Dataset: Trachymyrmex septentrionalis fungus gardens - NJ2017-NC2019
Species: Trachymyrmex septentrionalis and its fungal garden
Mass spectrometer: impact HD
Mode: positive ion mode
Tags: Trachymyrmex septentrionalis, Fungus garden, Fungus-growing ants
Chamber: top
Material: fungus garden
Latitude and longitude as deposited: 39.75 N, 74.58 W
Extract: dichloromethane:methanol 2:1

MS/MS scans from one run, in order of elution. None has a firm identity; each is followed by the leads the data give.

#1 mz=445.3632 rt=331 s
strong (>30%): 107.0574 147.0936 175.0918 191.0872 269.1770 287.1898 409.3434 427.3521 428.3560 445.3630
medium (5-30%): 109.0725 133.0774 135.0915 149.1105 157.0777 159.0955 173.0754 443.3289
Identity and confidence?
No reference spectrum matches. No confident formula. Neutral losses: H2O to 427.3521. By mass alone: 135.0915 C8H11N2+.

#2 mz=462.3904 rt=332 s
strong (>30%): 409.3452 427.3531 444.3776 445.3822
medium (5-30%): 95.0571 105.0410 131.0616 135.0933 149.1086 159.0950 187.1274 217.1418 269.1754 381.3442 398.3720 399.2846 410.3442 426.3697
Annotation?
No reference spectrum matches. No confident formula. Neutral losses: H2O + NH3 to 427.3531.

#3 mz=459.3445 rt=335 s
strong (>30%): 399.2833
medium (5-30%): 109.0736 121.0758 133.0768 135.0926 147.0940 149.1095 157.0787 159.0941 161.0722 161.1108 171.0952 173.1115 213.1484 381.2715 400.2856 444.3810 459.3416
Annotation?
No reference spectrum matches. No confident formula. By mass alone: 121.0758 C7H9N2+.

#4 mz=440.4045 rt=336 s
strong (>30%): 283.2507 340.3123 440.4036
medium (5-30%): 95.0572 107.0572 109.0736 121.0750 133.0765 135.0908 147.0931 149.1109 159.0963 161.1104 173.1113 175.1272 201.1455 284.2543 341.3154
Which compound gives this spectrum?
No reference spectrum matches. No confident formula. By mass alone: 133.0765 C8H9N2+.

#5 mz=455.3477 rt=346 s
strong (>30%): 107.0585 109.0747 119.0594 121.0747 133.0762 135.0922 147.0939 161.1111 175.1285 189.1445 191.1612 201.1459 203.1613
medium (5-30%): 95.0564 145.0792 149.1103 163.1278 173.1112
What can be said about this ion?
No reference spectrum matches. No confident formula. By mass alone: 133.0762 C8H9N2+.

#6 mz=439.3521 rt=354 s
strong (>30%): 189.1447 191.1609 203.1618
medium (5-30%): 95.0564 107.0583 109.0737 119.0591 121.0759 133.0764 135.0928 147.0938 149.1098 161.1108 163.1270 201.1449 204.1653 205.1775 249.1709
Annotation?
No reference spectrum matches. No confident formula. By mass alone: 133.0764 C8H9N2+, 121.0759 C7H9N2+.

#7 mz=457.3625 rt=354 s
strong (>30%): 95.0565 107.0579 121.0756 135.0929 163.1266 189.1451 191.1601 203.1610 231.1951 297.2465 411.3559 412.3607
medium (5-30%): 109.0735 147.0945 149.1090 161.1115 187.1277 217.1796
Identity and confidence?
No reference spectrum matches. No confident formula. Neutral losses: CH2O2 to 411.3559. By mass alone: 121.0756 C7H9N2+.

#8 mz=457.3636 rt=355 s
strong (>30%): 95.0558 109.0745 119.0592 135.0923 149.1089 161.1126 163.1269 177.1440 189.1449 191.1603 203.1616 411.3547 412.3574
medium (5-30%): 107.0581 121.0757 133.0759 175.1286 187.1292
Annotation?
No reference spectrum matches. No confident formula. By mass alone: 133.0759 C8H9N2+, 121.0757 C7H9N2+.

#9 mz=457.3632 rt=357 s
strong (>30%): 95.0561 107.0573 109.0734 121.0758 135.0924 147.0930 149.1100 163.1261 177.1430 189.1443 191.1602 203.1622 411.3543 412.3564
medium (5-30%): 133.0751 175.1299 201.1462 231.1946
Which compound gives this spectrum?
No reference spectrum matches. No confident formula. By mass alone: 121.0758 C7H9N2+.

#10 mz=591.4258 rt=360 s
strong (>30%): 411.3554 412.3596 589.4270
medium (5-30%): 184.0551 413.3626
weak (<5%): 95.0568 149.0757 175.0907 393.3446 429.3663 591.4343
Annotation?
Composition C35H59O7+; not identified further. A better scan would help confirm this. Much of the strong signal is not assigned to this ion.

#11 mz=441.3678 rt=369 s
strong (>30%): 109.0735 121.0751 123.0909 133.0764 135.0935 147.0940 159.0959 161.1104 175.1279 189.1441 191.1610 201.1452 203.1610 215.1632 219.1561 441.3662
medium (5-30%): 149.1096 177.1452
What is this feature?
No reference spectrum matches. No confident formula. By mass alone: 133.0764 C8H9N2+.

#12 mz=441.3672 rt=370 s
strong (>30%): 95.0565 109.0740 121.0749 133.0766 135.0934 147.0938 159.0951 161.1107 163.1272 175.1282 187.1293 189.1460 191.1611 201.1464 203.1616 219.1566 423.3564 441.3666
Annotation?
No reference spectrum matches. No confident formula. Neutral losses: H2O to 423.3564.

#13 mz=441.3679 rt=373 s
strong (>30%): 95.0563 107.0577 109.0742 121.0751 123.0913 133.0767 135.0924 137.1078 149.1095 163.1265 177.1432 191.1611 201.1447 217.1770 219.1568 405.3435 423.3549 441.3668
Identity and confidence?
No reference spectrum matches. No confident formula. By mass alone: 123.0913 C7H11N2+.

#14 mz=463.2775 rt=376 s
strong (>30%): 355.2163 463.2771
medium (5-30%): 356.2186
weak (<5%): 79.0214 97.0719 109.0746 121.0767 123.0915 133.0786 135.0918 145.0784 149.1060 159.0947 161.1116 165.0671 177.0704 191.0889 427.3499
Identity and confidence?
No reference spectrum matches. No confident formula. By mass alone: 135.0918 C8H11N2+, 123.0915 C7H11N2+.

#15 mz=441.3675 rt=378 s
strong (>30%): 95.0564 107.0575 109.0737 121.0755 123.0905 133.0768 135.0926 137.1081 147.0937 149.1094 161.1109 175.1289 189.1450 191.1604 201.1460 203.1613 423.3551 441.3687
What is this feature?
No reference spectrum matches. No confident formula. Neutral losses: H2O to 423.3551.
